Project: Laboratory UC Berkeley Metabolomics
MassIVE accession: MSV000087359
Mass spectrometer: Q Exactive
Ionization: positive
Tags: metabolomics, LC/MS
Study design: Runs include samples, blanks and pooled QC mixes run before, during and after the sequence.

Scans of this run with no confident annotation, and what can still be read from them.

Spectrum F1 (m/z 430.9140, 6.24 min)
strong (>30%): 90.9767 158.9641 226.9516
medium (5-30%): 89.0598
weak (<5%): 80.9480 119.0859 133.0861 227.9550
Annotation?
Reads as salt cluster ion (C6H6O12Na7+). Estimated probability 0.84.

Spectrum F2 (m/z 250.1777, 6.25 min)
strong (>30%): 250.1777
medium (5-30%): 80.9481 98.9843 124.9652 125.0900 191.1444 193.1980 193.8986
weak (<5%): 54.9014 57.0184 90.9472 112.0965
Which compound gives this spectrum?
Tentative composition C13H25NNaO2+. This scan alone may not settle the call.

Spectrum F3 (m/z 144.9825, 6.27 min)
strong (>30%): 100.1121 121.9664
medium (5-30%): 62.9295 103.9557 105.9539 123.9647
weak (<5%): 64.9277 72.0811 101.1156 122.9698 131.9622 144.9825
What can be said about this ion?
Likely inorganic or metal-containing ion. Estimated probability 0.80.

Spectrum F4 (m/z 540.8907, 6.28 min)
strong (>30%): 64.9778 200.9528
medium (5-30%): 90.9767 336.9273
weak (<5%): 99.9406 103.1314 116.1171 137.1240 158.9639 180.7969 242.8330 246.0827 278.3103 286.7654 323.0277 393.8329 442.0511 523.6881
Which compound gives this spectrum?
Likely inorganic or metal-containing ion. Estimated probability 0.80.

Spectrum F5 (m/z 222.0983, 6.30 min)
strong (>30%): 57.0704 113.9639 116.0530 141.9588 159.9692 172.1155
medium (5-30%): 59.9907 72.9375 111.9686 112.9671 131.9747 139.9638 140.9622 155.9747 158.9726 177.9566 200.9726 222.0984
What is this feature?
Likely formula C9H19NOS2 ([M+H]+, ion C9H20NOS2+). Much of the strong signal is not assigned to this ion.

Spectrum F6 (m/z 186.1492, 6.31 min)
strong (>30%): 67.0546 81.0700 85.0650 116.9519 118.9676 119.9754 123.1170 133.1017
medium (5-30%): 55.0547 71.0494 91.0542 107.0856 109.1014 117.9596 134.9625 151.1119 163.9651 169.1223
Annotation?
Likely formula C10H16O2 ([M+NH4]+, ion C10H20NO2+). Estimated probability 0.75.
Peak assignments: 169.1223: C10H17O2+ | 151.1119: C10H15O+ | 133.1017: C10H13+ | 123.1170: C9H15+ | 109.1014: C8H13+ | 107.0856: C8H11+ | 91.0542: C7H7+ | 85.0650: C5H9O+ | 81.0700: C6H9+ | 71.0494: C4H7O+ | 67.0546: C5H7+ | 55.0547: C4H7+

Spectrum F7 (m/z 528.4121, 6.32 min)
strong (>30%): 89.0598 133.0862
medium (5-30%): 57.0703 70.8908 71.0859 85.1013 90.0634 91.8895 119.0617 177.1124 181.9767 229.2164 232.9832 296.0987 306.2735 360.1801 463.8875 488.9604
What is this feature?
[M+NH4]+ of C26H54O9; a weak lead is CCCCCCCCCCOCCOCCOCCOCCOCCOCCOCCOCCO or something close to it. Class: Organooxygen compounds. This scan alone may not settle the call. Estimated probability 0.57.
Ranked candidates for C26H54O9 [M+NH4]+: CCCCCCCCCCOCCOCCOCCOCCOCCOCCOCCOCCO (0.57) | something else (0.43)
Peak assignments: 229.2164: C14H29O2+ | 177.1124: C8H17O4+ | 133.0862: C6H13O3+ | 89.0598: C4H9O2+ | 85.1013: C6H13+ | 71.0859: C5H11+ | 57.0703: C4H9+

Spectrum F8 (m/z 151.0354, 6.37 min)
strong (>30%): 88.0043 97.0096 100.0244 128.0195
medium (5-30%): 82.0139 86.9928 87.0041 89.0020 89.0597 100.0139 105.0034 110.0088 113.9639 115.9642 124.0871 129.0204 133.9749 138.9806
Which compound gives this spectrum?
Reads as magnesium adduct ion (MgC5H7N2O2+). This scan alone may not settle the call. Estimated probability 0.77.

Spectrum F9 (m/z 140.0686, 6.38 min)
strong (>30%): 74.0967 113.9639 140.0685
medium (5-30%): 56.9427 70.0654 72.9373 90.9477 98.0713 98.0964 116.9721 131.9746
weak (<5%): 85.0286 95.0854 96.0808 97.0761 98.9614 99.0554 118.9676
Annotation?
Fragments with one fitting formula: 99.0554 C4H7N2O+, 98.0713 C4H8N3+, 70.0654 C4H8N+.

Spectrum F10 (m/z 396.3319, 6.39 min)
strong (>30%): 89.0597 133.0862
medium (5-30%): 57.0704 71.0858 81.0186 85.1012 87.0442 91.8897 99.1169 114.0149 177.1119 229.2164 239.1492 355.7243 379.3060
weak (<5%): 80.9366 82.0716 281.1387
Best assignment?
[M+NH4]+ of C20H42O6; a weak lead is 2-[2-[2-[2-(2-decoxyethoxy)ethoxy]ethoxy]ethoxy]ethanol, CCCCCCCCCCOCCOCCOCCOCCOCCO or something close to it. Estimated probability 0.51.
Ranked candidates for C20H42O6 [M+NH4]+: 2-[2-[2-[2-(2-decoxyethoxy)ethoxy]ethoxy]ethoxy]ethanol, CCCCCCCCCCOCCOCCOCCOCCOCCO (0.51) | CCCCC(C)CCCCOCCOCCOCCOCCOCCO (0.06) | CCCCCCC(C)CCOCCOCCOCCOCCOCCO (0.05) | CC(C)CCCCCCCOCCOCCOCCOCCOCCO (0.04) | CCCCCC(C)CCCOCCOCCOCCOCCOCCO (0.04) | something else (0.30)
Peak assignments: 379.3060: C20H43O6+ | 239.1492: C10H23O6+ | 177.1119: C8H17O4+ | 133.0862: C6H13O3+ | 99.1169: C7H15+ | 89.0597: C4H9O2+ | 87.0442: C4H7O2+ | 85.1012: C6H13+ | 81.0186: CH5O4+ | 71.0858: C5H11+ | 57.0704: C4H9+

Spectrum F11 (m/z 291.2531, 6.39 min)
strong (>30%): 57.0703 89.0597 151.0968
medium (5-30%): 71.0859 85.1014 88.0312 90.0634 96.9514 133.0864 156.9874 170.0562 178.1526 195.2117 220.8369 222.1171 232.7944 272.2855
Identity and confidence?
Likely 2-[2-(2-decoxyethoxy)ethoxy]ethanol, CCCCCCCCCCOCCOCCOCCO or a close isomer (C16H34O4, [M+H]+). Estimated probability 0.71.
Ranked candidates for C16H34O4 [M+H]+: 2-[2-(2-decoxyethoxy)ethoxy]ethanol, CCCCCCCCCCOCCOCCOCCO (0.71) | something else (0.29)
Peak assignments: 195.2117: C14H27+ | 151.0968: C6H15O4+ | 85.1014: C6H13+ | 71.0859: C5H11+ | 57.0703: C4H9+

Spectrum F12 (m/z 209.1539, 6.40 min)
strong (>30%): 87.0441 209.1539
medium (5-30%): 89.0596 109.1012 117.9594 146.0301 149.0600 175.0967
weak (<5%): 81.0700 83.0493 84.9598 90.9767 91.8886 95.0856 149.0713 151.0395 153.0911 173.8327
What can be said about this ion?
Tentative composition C13H21O2+. Estimated probability 0.79.
Ranked candidates for C13H20O2 [M+H]+: CC1C2C=CC(C2)C1(C)C1(C)OCCO1 (0.13) | something else (0.87)
Peak assignments: 209.1539: C13H21O2+ precursor | 153.0911: C9H13O2+ | 109.1012: C8H13+ | 95.0856: C7H11+ | 87.0441: C4H7O2+ | 83.0493: C5H7O+ | 81.0700: C6H9+

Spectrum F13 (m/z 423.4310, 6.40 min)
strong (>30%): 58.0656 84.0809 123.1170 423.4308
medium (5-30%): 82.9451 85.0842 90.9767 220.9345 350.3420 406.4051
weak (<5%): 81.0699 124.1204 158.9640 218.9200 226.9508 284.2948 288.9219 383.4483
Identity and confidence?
Likely N-(2,2,6,6-tetramethylpiperidin-4-yl)octadecanamide, CCCCCCCCCCCCCCCCCC(=O)NC1CC(C)(C)NC(C)(C)C1 or a close isomer (C27H54N2O, [M+H]+). Estimated probability 0.75.
Ranked candidates for C27H54N2O [M+H]+: N-(2,2,6,6-tetramethylpiperidin-4-yl)octadecanamide, CCCCCCCCCCCCCCCCCC(=O)NC1CC(C)(C)NC(C)(C)C1 (0.75) | something else (0.25)
Peak assignments: 423.4308: C27H55N2O+ precursor | 406.4051: C27H52NO+ | 350.3420: C23H44NO+ | 284.2948: C18H38NO+ | 123.1170: C9H15+ | 84.0809: C5H10N+ | 81.0699: C6H9+ | 58.0656: C3H8N+

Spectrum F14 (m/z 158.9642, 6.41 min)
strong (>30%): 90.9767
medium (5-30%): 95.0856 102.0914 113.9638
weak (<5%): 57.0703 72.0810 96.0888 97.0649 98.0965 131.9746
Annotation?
Likely inorganic or metal-containing ion. Estimated probability 0.80.

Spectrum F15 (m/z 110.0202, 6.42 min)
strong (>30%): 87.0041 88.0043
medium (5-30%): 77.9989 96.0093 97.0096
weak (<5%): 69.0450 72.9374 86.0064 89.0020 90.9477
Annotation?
Reads as magnesium adduct ion (MgC2H4N3O+). This scan alone may not settle the call. Estimated probability 0.89.

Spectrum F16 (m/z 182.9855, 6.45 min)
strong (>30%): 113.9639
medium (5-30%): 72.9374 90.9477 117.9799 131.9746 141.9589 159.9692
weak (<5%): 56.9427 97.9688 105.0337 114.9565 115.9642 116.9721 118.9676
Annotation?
Likely inorganic or metal-containing ion. Estimated probability 0.80.

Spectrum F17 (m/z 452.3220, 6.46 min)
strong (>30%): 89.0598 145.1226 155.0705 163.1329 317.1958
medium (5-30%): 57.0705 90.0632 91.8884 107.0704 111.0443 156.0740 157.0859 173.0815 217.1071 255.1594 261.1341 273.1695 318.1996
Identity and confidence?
Tentatively Bis[2-(2-butoxyethoxy)ethyl] hexandioate, CCCCOCCOCCOC(=O)CCCCC(=O)OCCOCCOCCCC (C22H42O8, [M+NH4]+). Estimated probability 0.70.
Ranked candidates for C22H42O8 [M+NH4]+: Bis[2-(2-butoxyethoxy)ethyl] hexandioate, CCCCOCCOCCOC(=O)CCCCC(=O)OCCOCCOCCCC (0.70) | bis[2-(2-butoxyethoxy)ethyl] 2-propylpropanedioate, CCCCOCCOCCOC(=O)C(CCC)C(=O)OCCOCCOCCCC (0.03) | something else (0.27)
Peak assignments: 217.1071: C10H17O5+ | 173.0815: C8H13O4+ | 163.1329: C8H19O3+ | 157.0859: C8H13O3+ | 155.0705: C8H11O3+ | 145.1226: C8H17O2+ | 111.0443: C6H7O2+ | 107.0704: C4H11O3+ | 89.0598: C4H9O2+ | 57.0705: C4H9+

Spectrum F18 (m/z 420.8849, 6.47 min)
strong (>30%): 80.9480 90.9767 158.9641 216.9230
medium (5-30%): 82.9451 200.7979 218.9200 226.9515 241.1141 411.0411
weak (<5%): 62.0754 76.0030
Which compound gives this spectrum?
Likely inorganic or metal-containing ion. Estimated probability 0.80.

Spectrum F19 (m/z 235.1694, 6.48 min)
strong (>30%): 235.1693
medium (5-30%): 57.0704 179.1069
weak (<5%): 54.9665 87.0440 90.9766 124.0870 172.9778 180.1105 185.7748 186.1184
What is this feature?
[M+H]+ of C15H22O2, probably 3,5-Ditert-butyl-4-hydroxybenzaldehyde, CC(C)(C)c1cc(C=O)cc(C(C)(C)C)c1O. This scan alone may not settle the call. Estimated probability 0.80.
Ranked candidates for C15H22O2 [M+H]+: 3,5-Ditert-butyl-4-hydroxybenzaldehyde, CC(C)(C)c1cc(C=O)cc(C(C)(C)C)c1O (0.80) | 3,5-Di-tert-butylsalicylaldehyde, CC(C)(C)c1cc(C=O)c(O)c(C(C)(C)C)c1 (0.07) | something else (0.13)
Peak assignments: 235.1693: C15H23O2+ precursor | 179.1069: C11H15O2+ from *c1cc(C=O)cc(C(C)(C)C)c1O | 87.0440: C4H7O2+ | 57.0704: C4H9+ from *C(C)(C)C

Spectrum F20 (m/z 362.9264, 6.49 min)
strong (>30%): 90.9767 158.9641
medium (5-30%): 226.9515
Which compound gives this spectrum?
Reads as salt cluster ion (C5H5O10Na6+). Estimated probability 0.94.

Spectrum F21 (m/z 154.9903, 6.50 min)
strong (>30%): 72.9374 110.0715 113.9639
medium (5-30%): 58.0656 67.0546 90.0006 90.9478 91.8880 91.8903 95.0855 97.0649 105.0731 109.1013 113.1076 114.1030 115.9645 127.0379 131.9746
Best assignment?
Reads as iron adduct ion (FeC4H7N2O+). Estimated probability 0.95.

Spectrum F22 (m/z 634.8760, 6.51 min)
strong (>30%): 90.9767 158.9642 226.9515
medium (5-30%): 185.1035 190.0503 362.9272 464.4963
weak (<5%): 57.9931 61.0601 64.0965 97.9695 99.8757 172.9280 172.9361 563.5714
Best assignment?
Likely inorganic or metal-containing ion. Estimated probability 0.80.

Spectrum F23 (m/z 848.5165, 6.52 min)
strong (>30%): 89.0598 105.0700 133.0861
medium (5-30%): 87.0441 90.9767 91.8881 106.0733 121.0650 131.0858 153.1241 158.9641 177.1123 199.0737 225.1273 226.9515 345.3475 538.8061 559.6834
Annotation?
Tentative composition C46H74NO13+. Estimated probability 0.84.
Ranked candidates for C46H70O13 [M+NH4]+: CC(OCCOCCOCCOCCOCCOCCOCCOCCOCCOCCOCCOCCOc1ccc(C(C)c2ccccc2)cc1)c1ccccc1 (in silico) (0.11) | something else (0.89)
Peak assignments: 225.1273: C16H17O+ | 131.0858: C10H11+ | 121.0650: C8H9O+ | 105.0700: C8H9+ | 87.0441: C4H7O2+

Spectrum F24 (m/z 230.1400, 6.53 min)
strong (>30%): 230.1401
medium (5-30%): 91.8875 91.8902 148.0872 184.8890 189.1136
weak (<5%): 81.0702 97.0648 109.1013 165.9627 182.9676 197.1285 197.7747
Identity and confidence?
The ion is C12H16N5+. This scan alone may not settle the call.

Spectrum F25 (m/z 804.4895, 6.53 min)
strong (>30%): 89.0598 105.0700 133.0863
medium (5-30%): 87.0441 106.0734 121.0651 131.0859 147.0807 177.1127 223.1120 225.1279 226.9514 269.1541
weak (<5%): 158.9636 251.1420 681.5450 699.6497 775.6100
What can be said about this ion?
Likely formula C44H66O12 ([M+NH4]+, ion C44H70NO12+). Estimated probability 0.70.
Peak assignments: 269.1541: C18H21O2+ | 225.1279: C16H17O+ | 223.1120: C16H15O+ | 147.0807: C10H11O+ | 131.0859: C10H11+ | 121.0651: C8H9O+ | 105.0700: C8H9+ | 87.0441: C4H7O2+
